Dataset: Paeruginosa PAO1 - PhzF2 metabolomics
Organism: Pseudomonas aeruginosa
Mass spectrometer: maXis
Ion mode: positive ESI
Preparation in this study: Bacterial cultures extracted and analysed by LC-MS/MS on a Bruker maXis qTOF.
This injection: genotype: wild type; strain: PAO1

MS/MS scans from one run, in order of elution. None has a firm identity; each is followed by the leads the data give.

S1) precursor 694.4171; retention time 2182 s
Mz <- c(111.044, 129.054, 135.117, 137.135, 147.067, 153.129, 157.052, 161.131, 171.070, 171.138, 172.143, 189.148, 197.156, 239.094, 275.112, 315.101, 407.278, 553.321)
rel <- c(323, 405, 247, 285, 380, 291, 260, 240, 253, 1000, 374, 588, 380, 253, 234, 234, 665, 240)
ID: Low-mass fragments fit 153.129 C10H17O+, 135.117 C10H15+.

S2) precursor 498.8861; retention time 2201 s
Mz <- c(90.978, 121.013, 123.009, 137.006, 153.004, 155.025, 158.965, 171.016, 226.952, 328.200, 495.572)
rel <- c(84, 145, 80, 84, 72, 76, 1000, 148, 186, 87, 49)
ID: Reads as inorganic or metal-containing ion. Estimated probability 0.80.

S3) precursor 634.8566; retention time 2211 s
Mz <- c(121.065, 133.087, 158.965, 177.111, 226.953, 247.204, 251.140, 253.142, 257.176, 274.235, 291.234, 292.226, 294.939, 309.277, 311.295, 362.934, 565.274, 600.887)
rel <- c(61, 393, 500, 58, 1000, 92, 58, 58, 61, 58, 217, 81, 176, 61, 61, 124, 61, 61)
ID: Reads as inorganic or metal-containing ion. A better scan would help confirm this. Estimated probability 0.78.

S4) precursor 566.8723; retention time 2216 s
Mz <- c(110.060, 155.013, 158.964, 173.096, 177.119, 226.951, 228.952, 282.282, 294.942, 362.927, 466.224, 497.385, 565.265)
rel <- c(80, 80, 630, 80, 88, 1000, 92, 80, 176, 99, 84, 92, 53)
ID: Reads as inorganic or metal-containing ion. Estimated probability 0.80.

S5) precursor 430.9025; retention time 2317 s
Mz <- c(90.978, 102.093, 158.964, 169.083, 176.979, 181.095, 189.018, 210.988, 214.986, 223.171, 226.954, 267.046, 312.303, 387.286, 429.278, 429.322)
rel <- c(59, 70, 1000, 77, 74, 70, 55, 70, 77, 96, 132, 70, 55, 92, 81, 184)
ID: Reads as inorganic or metal-containing ion. Estimated probability 0.80.

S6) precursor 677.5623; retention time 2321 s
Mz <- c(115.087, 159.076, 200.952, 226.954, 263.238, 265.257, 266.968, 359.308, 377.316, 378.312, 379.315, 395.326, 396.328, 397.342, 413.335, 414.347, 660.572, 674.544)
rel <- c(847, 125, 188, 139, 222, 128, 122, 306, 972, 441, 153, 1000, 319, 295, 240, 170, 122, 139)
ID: Low-mass fragments fit 115.087 C5H11N2O+. Tentative formulas, best first: C37H78N2O6P+ 0.14.

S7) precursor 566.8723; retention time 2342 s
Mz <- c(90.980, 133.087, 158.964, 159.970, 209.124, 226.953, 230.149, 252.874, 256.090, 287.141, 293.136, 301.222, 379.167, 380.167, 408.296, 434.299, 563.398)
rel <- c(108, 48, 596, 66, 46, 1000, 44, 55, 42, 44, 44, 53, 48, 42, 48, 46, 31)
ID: Reads as inorganic or metal-containing ion. Estimated probability 0.80.

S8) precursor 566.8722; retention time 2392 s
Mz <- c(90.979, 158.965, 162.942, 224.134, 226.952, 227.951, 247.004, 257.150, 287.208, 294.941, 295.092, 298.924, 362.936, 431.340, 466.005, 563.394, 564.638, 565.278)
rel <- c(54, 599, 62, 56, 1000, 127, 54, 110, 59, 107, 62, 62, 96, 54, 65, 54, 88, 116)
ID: Reads as inorganic or metal-containing ion. Estimated probability 0.80.
